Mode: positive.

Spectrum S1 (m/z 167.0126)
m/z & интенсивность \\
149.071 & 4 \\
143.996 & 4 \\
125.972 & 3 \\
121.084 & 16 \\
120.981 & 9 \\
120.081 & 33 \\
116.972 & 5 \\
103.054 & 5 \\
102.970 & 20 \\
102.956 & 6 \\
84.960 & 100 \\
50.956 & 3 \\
Reads as calcium adduct ion (CaC5H7N2O2+). Observed at 6.4 min.

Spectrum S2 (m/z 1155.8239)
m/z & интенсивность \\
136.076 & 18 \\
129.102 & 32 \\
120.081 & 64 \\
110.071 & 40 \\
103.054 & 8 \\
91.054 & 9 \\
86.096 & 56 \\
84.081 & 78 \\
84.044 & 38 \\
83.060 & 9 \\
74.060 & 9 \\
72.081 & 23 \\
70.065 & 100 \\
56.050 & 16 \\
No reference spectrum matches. No formula scored well. Fragments with one fitting formula: 136.076 C8H10NO+, 129.102 C6H13N2O+, 120.081 C8H10N+, 110.071 C5H8N3+, 103.054 C8H7+, 91.054 C7H7+, 86.096 C5H12N+, 84.081 C5H10N+, 84.044 C4H6NO+, 83.060 C4H7N2+, 74.060 C3H8NO+, 72.081 C4H10N+, 70.065 C4H8N+, 56.050 C3H6N+. Possible markers: 136.076 (tyrosine immonium), 120.081 (phenylalanine immonium), 110.071 (histidine immonium). Observed at 4.9 min.

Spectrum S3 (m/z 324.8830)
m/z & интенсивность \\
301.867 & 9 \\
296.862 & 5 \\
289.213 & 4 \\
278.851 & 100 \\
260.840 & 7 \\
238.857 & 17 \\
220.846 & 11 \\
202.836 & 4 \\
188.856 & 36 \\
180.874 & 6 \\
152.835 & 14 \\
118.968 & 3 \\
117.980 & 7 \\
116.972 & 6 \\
Likely inorganic or metal-containing ion. Observed at 8.6 min.

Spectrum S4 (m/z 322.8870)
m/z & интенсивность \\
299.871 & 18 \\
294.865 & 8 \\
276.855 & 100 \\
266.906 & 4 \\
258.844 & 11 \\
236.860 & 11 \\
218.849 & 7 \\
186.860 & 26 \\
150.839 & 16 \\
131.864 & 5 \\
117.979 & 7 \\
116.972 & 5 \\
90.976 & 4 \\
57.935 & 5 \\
Likely inorganic or metal-containing ion. Observed at 8.6 min.

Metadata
Species: Mus musculus
Acquired on: Q Exactive
Preparation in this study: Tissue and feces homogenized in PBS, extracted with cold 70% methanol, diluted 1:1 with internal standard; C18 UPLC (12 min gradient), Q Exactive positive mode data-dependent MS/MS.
Material: ileum
Extract: 70% methanol
Genotype: Baat knockout
Data set: BAAT knockout mouse metabolome
Accession: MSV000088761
